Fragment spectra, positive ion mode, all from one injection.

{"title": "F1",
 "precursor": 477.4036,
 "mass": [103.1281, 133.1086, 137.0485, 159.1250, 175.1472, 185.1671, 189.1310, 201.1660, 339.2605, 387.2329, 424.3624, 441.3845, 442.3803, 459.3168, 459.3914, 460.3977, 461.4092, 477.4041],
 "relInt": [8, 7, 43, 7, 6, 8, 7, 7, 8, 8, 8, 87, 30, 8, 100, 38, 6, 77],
 "ion": ["", "", "", "", "C13H19+", "", "", "", "C19H35N2O3+", "", "", "C29H49N2O+ (loss of 2 H2O)", "", "", "C29H51N2O2+ (loss of H2O)", "", "", "C29H53N2O3+ precursor"]}
Call: Ion C29H53N2O3+, likely [M+H]+ of C29H52N2O3; structure open. Likely class: Steroids and steroid derivatives. (p = 0.89). tR 268 s.
Chance of each structure for C29H52N2O3 [M+H]+: CC(CCC(=O)NCCCCCN)C1CCC2C3CCC4CC(O)CCC4(C)C3CC(O)C12C (in silico), p=0.11; none of these, p=0.89

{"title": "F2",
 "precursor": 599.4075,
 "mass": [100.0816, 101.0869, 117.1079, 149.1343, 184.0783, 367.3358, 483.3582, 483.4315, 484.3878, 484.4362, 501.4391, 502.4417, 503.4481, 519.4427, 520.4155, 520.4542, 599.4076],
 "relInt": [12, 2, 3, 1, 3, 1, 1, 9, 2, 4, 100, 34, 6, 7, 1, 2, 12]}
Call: Tentative composition C38H56NaO4+. Another ion of the same compound would help confirm this. Some main peaks are unassigned, so the spectrum may be mixed. tR 271 s.

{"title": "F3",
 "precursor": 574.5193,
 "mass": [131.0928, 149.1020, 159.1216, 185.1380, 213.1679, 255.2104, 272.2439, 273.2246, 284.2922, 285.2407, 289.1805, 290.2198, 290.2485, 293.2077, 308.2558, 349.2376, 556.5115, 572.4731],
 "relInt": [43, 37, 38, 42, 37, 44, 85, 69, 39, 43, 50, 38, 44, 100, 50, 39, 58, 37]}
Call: Tentative composition C37H68NO3+. tR 509 s.

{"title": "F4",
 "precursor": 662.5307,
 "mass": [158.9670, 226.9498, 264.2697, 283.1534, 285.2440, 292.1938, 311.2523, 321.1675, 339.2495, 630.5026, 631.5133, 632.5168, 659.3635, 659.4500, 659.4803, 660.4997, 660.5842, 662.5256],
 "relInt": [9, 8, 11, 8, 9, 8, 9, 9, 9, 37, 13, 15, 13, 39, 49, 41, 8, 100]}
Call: Neutral losses: CH2O to 632.5168, CH4O to 630.5026. No confident formula. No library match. tR 518 s.

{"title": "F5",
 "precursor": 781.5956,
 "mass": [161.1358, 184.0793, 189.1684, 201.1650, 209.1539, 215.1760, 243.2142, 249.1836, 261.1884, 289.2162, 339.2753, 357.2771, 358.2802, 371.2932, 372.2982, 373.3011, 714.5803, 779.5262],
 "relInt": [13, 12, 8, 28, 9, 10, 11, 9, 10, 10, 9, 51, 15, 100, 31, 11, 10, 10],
 "ion": ["", "", "", "C15H21+", "C13H21O2+", "", "", "C16H25O2+", "", "C19H29O2+", "", "C24H37O2+", "", "C25H39O2+", "", "", "", ""]}
Call: Ion C49H81O7+, likely [M+H]+ of C49H80O7; structure open. Likely class: Steroids and steroid derivatives. (p = 0.71). tR 538 s.
Chance of each structure for C49H80O7 [M+H]+: COC(=O)CCC(C)C1CCC2C3C(O)CC4CC(OC(=O)CCC(C)C5CCC6C7C(O)CC8CC(O)CCC8(C)C7CCC56C)CCC4(C)C3CCC12C (in silico), p=0.07; CCCC(C)C1CCC2C3C(C(=O)OC4CCC5(C)C(CCC6C5CC(O)C5(C)C(C(C)CCC(=O)O)CCC65)C4)CC4CC(O)CCC4(C)C3CC(O)C12C, p=0.04; CC(CCC(=O)OC1CCC2(C)C(C1)CC(O)C1C2CCC2(C)C1CCC2(C)C(C)CCC(=O)O)C1CCC2C3C(O)CC4CC(O)CCC4(C)C3CCC12C, p=0.03; none of these, p=0.86

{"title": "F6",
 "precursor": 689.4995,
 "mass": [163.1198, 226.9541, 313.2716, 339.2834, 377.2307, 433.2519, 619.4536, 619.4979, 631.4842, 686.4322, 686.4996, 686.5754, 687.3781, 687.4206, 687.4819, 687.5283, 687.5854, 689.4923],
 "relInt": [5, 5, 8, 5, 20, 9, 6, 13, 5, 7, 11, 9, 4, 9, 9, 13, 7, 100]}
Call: No confident formula. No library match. tR 540 s.

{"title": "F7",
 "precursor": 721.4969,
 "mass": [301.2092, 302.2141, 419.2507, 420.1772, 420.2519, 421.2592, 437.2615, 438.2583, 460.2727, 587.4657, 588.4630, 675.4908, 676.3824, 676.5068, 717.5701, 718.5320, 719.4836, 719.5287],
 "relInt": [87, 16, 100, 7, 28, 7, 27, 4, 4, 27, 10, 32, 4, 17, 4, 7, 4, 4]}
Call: Neutral losses: CH2O2 to 675.4908. Formula candidates: C40H69N2O9+ (score 0.16, explains 89%). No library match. tR 568 s.

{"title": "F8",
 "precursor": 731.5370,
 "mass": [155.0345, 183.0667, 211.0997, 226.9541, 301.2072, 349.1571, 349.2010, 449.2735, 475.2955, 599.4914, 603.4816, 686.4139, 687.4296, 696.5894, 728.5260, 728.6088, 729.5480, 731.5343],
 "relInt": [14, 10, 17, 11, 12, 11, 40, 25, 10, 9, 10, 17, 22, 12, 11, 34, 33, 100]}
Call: Neutral losses: C5H8O4 to 599.4914. No confident formula. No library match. tR 605 s.

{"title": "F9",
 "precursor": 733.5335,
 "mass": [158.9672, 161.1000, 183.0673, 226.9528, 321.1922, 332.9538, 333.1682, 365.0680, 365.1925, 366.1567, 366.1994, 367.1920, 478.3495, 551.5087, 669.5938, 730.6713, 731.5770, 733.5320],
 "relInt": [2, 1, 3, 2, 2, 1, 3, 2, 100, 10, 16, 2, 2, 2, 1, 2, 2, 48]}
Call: Formula candidates: C40H74N2NaO8+ (score 0.09, explains 81%). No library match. tR 654 s.

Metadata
Source given for the study: animalia
MS platform: maXis
Preparation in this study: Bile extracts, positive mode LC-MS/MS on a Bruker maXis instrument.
Material: bile
Method: positive mode LC-MS/MS, maXis
Study: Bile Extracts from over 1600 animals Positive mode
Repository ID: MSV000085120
